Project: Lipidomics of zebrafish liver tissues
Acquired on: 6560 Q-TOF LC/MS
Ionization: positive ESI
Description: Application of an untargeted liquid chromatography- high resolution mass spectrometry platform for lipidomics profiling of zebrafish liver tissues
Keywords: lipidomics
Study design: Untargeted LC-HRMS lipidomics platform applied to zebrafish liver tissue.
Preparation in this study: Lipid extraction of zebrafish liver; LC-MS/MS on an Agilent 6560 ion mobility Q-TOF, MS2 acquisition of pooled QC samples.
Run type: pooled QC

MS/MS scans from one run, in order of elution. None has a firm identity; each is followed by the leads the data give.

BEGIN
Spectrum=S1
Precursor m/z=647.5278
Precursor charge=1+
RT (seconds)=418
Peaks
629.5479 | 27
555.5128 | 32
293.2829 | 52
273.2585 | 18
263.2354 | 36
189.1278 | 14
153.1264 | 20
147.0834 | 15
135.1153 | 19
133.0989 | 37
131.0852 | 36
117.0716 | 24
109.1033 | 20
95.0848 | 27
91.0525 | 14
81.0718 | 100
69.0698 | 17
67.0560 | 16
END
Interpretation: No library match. Formula: undetermined. Small ions: 131.0852 C10H11+, 95.0848 C7H11+, 69.0698 C5H9+.

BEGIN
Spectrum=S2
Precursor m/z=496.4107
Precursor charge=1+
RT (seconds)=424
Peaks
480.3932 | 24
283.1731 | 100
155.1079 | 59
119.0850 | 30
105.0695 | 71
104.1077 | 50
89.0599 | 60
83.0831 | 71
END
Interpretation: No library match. Formula: undetermined. Small ions: 119.0850 C9H11+, 105.0695 C8H9+, 104.1077 C5H14NO+, 89.0599 C4H9O2+.

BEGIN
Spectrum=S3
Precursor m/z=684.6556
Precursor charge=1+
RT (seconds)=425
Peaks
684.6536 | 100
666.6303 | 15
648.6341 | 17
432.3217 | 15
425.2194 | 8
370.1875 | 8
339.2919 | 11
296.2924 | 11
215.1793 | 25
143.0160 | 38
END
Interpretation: Ion formula probably C42H86NO5+.

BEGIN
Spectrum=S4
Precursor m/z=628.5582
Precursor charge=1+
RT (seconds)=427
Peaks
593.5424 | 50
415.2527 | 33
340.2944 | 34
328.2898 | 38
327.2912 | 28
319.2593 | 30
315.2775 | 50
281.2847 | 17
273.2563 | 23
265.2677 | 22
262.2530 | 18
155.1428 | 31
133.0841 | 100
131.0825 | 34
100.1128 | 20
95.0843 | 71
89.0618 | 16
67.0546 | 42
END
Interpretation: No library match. Formula: undetermined. Small ions: 100.1128 C6H14N+, 67.0546 C5H7+.

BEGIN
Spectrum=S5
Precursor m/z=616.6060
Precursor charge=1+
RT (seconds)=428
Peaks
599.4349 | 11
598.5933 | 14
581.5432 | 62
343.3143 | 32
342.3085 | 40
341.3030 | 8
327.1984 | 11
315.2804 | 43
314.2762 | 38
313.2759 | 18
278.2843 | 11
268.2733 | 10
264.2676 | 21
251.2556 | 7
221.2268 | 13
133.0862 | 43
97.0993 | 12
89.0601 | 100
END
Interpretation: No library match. Formula: undetermined. Small ions: 133.0862 C6H13O3+, 89.0601 C4H9O2+.

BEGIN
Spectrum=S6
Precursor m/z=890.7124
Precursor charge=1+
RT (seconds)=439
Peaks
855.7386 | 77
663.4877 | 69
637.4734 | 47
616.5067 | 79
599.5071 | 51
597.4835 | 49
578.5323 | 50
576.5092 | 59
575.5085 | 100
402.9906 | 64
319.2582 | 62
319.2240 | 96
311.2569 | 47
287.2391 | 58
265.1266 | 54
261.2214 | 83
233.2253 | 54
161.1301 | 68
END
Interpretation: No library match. Formula: undetermined.

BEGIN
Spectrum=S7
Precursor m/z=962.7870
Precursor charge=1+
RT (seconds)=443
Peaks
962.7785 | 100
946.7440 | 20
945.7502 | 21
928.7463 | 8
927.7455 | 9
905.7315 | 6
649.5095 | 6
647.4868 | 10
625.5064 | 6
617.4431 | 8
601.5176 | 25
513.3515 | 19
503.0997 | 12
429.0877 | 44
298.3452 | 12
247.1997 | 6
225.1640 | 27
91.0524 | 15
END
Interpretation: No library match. Formula: undetermined. Losses from the precursor: NH3 to 945.7502, H2O + NH3 to 927.7455.

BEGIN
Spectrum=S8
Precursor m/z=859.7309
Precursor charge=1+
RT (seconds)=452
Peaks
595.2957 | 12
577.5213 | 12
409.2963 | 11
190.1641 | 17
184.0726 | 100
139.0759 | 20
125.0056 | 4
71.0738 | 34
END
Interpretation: Ion formula probably C49H100N2O7P+.
Assigned peaks: 577.5213 C37H69O4+; 184.0726 C5H15NO4P+; 139.0759 C8H11O2+

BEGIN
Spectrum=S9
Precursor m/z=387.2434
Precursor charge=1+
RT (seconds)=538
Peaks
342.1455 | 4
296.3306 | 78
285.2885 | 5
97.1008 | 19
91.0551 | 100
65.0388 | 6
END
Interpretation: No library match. Formula: undetermined. Small ions: 97.1008 C7H13+, 91.0551 C7H7+, 65.0388 C5H5+.

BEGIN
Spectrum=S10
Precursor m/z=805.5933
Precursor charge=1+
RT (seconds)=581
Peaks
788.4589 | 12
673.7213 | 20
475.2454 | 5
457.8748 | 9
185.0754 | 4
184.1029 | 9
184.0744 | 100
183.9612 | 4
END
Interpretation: Tentatively the lipid SM 41:7;O3 (C46H81N2O7P, [M+H]+).
Assigned peaks: 184.0744 C12H10NO+

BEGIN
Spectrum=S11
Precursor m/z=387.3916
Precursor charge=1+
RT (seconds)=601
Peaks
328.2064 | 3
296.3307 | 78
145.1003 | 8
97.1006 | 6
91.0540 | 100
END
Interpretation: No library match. Formula: undetermined. Small ions: 145.1003 C11H13+, 97.1006 C7H13+, 91.0540 C7H7+.

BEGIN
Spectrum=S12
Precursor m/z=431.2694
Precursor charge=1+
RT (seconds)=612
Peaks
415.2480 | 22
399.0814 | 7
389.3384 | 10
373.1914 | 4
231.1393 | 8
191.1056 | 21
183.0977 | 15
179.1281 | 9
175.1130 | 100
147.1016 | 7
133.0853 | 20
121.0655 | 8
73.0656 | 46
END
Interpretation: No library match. Formula: undetermined. Small ions: 121.0655 C8H9O+, 73.0656 C4H9O+.

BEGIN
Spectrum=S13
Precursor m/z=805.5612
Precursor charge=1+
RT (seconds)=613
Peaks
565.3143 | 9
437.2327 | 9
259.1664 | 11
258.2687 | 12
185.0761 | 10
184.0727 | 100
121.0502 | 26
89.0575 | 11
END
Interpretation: Ion formula probably C45H78N2O8P+.
Assigned peaks: 259.1664 C12H23N2O4+; 184.0727 C5H15NO4P+; 121.0502 C4H9O4+

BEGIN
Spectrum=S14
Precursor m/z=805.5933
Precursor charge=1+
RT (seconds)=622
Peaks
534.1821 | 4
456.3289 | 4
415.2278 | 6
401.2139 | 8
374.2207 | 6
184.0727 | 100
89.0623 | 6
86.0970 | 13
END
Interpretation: Tentatively the lipid SM 41:7;O3 (C46H81N2O7P, [M+H]+).
Assigned peaks: 184.0727 C5H15NO4P+; 86.0970 C5H12N+

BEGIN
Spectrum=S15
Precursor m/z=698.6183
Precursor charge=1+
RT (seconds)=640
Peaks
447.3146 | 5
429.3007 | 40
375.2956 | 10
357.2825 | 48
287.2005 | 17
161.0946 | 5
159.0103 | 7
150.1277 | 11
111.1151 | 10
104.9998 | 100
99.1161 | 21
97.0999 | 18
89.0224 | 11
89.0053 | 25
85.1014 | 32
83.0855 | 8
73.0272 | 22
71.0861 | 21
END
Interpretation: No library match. Formula: undetermined. Small ions: 150.1277 C10H16N+, 99.1161 C7H15+, 89.0224 C3H5O3+, 85.1014 C6H13+, 83.0855 C6H11+, 73.0272 C3H5O2+, 71.0861 C5H11+.
